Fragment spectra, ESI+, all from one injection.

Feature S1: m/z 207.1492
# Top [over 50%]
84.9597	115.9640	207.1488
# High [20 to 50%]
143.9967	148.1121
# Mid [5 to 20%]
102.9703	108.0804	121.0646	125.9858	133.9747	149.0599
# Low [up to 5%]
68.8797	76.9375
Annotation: Small ions: 148.1121 C10H14N+, 121.0646 C8H9O+, 108.0804 C7H10N+. Retention time: 7.2 min.

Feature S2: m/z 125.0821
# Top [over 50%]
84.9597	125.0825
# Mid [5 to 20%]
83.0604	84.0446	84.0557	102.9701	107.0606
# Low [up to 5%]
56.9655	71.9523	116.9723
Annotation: Small ions: 84.0557 C3H6N3+, 84.0446 C4H6NO+, 83.0604 C4H7N2+. Retention time: 7.2 min.

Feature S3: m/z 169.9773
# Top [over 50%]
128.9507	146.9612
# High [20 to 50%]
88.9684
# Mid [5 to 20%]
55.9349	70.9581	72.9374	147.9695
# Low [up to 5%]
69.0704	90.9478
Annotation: Likely inorganic or metal-containing ion. Retention time: 7.3 min.

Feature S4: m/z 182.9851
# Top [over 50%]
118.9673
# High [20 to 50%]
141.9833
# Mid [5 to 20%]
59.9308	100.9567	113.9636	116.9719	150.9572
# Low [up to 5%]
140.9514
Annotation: Likely inorganic or metal-containing ion. Retention time: 7.4 min.

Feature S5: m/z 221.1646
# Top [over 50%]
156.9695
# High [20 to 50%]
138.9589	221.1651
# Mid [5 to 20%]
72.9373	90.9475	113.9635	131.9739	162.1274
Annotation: Likely inorganic or metal-containing ion. Retention time: 7.4 min.

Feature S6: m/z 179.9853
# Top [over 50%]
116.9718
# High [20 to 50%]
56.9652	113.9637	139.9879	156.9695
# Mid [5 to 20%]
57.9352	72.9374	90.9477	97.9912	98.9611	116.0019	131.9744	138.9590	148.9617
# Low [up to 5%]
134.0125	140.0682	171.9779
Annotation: Likely inorganic or metal-containing ion. Retention time: 7.4 min.

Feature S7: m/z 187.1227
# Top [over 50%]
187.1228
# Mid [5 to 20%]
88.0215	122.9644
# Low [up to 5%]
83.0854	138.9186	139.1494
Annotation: Ion formula probably C12H15N2+. Retention time: 7.4 min.

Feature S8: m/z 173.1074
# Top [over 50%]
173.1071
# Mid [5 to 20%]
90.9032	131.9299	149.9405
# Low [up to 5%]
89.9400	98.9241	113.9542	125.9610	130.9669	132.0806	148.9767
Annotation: Likely inorganic or metal-containing ion. Retention time: 7.4 min.

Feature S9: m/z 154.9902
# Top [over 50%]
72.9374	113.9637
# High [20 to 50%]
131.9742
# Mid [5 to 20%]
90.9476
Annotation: Likely inorganic or metal-containing ion. Retention time: 7.5 min.

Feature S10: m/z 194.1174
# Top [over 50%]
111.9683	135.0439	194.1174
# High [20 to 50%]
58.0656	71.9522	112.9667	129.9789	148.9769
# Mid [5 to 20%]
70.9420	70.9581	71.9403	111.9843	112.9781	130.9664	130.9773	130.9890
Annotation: Ion C11H16NO2+, likely [M]+ of C11H16NO2; structure open. Much of the strong signal is not assigned to this ion. Retention time: 7.5 min.

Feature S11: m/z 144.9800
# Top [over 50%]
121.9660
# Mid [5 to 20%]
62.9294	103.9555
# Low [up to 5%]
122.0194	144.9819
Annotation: Likely inorganic or metal-containing ion. Retention time: 7.5 min.

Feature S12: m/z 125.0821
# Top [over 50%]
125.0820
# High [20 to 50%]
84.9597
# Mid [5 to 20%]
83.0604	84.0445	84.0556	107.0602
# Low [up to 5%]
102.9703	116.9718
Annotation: Small ions: 84.0556 C3H6N3+, 84.0445 C4H6NO+, 83.0604 C4H7N2+. Commonly read as 84.0445 (glutamate or glutamine fragment), though other structures fit. Retention time: 7.6 min.

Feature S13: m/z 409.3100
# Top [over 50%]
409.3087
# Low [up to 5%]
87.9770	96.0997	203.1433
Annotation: Ion formula probably C28H41O2+. A better scan would help confirm this. Retention time: 7.6 min.

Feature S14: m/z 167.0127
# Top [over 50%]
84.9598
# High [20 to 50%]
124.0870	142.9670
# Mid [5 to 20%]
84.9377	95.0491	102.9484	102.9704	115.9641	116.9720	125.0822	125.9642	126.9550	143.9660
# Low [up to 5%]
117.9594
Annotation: Likely inorganic or metal-containing ion. Retention time: 7.6 min.

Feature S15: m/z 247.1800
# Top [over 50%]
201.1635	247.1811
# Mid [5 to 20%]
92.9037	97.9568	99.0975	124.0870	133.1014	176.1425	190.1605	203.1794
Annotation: Ion C15H23N2O+, likely [M+H]+ of C15H22N2O; structure open. Retention time: 7.6 min.

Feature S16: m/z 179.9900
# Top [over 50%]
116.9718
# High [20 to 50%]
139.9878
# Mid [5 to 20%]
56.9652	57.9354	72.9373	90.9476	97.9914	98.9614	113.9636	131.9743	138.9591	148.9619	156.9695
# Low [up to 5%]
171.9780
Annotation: Likely inorganic or metal-containing ion. Retention time: 7.6 min.

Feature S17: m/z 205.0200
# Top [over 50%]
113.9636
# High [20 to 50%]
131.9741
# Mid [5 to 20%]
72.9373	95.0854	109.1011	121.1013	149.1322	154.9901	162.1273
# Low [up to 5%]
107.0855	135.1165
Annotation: Likely inorganic or metal-containing ion. Retention time: 7.7 min.

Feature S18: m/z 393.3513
# Top [over 50%]
393.3526 [C29H45+ (precursor)]
# High [20 to 50%]
109.1013 [C8H13+]	159.1166 [C12H15+]	187.1478 [C14H19+]
# Mid [5 to 20%]
81.0701 [C6H9+]	95.0855 [C7H11+]	105.0700 [C8H9+]	107.0856 [C8H11+]	119.0853 [C9H11+]	121.1014 [C9H13+]	122.8917	133.1006 [C10H13+]	135.1172 [C10H15+]	145.1008 [C11H13+]	149.1331 [C11H17+]	163.1481 [C12H19+]	177.1641 [C13H21+]	189.1634 [C14H21+]	198.2067	203.1788 [C15H23+ (C14H22 lost)]	332.8890
Annotation: Ion formula probably C29H45+. Retention time: 7.7 min.
Structure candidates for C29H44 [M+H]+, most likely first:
  0.12 Cc1ccc2c(c1C)CCC1C2(C)CCC2C3(C)CCCC(C)(C)C3CCC12C
  0.88 something else

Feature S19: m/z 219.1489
# Top [over 50%]
219.1494 [C13H19N2O+ (precursor)]
# High [20 to 50%]
148.1122 [C10H14N+ (C3H5NO lost)]
# Mid [5 to 20%]
121.1012 [C9H13+ (C4H6N2O lost)]	154.9744	160.1124 [C11H14N+ (C2H5NO lost)]	174.1283 [C12H16N+ (CH3NO lost)]	176.1432 [C12H18N+ (HNCO lost)]
# Low [up to 5%]
54.9661	74.9858	134.0966 [C9H12N+ (C4H7NO lost)]	135.1161 [C10H15+ (C3H4N2O lost)]	162.1274 [C11H16N+ (C2H3NO lost)]	172.7906
Annotation: Ion C13H19N2O+, likely [M+H]+ of C13H18N2O; structure open. Retention time: 7.7 min.

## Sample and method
Species: Rattus
MS platform: Q Exactive
Preparation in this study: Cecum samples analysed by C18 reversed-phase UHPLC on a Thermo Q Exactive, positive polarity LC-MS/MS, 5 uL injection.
Material: cecum
Method: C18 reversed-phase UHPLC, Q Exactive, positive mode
Study: SEED - Rat Cecum
